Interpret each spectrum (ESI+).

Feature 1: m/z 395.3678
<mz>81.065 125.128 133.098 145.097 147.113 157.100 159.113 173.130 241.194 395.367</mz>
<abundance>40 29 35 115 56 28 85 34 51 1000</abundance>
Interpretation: Best ion formula, uncertain: C29H47+. It comes off at 314 s.

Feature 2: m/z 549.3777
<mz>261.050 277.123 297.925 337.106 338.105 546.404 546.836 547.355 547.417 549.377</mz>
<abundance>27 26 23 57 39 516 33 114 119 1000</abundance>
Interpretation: Best ion formula, uncertain: C32H53O7+. A better scan would help confirm this. It comes off at 314 s.

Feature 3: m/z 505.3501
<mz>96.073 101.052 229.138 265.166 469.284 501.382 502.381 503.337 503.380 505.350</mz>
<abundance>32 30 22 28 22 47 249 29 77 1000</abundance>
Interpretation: Best ion formula, uncertain: C28H50NaO6+. Another ion of the same compound would help confirm this. It comes off at 315 s.

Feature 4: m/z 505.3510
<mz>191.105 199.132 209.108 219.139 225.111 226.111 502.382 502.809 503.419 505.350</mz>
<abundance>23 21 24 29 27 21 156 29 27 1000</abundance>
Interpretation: Best ion formula, uncertain: C28H50NaO6+. Another ion of the same compound would help confirm this. It comes off at 316 s.

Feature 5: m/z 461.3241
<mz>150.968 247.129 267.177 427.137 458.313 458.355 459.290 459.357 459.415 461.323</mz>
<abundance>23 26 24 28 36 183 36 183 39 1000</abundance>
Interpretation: Best ion formula, uncertain: C28H45O5+. A better scan would help confirm this. It comes off at 316 s.

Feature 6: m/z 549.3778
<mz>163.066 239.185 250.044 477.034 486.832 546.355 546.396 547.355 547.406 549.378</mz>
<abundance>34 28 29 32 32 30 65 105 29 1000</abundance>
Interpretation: Best ion formula, uncertain: C32H53O7+. A better scan would help confirm this. It comes off at 316 s.

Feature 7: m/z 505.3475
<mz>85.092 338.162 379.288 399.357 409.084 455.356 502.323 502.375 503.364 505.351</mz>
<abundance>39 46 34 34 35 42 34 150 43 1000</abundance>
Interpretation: Best ion formula, uncertain: C28H50NaO6+. Another ion of the same compound would help confirm this. It comes off at 317 s.

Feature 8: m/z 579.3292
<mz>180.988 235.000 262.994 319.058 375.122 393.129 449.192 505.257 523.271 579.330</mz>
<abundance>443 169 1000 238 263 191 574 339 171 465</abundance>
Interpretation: Best ion formula, uncertain: C28H52O10P+. Confidence 0.67. It comes off at 318 s.
Peaks:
  180.988 C4H6O6P+
  393.129 C16H26O9P+
  449.192 C20H34O9P+
  505.257 C24H42O9P+ (C4H10O lost)
  579.330 precursor

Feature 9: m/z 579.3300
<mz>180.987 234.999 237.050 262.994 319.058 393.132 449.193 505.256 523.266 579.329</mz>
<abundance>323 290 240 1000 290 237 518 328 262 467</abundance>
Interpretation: Best ion formula, uncertain: C28H52O10P+. Confidence 0.67. It comes off at 319 s.
Peaks:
  234.999 C7H8O7P+
  237.050 C8H14O6P+
  393.132 C16H26O9P+
  449.193 C20H34O9P+
  505.256 C24H42O9P+ (C4H10O lost)
  523.266 C24H44O10P+ (C4H8 lost)
  579.329 precursor

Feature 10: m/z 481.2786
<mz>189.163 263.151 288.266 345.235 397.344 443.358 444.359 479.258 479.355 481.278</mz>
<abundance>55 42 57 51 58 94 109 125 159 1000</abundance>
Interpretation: Best ion formula, uncertain: C26H41O8+. This spectrum alone may not be enough to confirm it. It comes off at 319 s.

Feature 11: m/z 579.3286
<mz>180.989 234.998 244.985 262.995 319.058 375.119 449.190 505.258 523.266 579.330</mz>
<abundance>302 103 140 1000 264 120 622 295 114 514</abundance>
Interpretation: Best ion formula, uncertain: C28H52O10P+. Another ion of the same compound would help confirm this. Confidence 0.80. It comes off at 320 s.
Peaks:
  180.989 C4H6O6P+
  234.998 C7H8O7P+
  244.985 C8H6O7P+
  449.190 C20H34O9P+
  505.258 C24H42O9P+ (C4H10O lost)
  523.266 C24H44O10P+ (C4H8 lost)
  579.330 precursor

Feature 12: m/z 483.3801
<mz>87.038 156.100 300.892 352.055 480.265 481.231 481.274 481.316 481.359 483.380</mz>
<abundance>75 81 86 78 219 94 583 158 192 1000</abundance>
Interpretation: Best ion formula, uncertain: C30H52NaO3+. A better scan would help confirm this. Much of the strong signal is not assigned to this ion. It comes off at 320 s.

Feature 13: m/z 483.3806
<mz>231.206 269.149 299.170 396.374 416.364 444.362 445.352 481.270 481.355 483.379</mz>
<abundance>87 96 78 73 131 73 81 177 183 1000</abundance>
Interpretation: Best ion formula, uncertain: C30H52NaO3+. A better scan would help confirm this. It comes off at 321 s.

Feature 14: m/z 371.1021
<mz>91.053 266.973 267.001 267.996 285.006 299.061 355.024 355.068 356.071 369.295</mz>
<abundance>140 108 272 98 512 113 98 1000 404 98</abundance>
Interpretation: Likely siloxane background ion. Confidence 0.95. It comes off at 325 s.

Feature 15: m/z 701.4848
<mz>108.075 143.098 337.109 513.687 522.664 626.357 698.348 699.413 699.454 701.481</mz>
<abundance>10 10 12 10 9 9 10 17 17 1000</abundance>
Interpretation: Best ion formula, uncertain: C36H70NaO11+. A better scan would help confirm this. It comes off at 328 s.

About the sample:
Organism: Homo sapiens
Mass spectrometer: maXis
Study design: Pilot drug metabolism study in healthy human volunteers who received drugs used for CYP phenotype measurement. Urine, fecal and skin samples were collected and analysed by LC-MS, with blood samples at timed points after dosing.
Clinical group: healthy
Material: feces
Study: DrugMetabolism
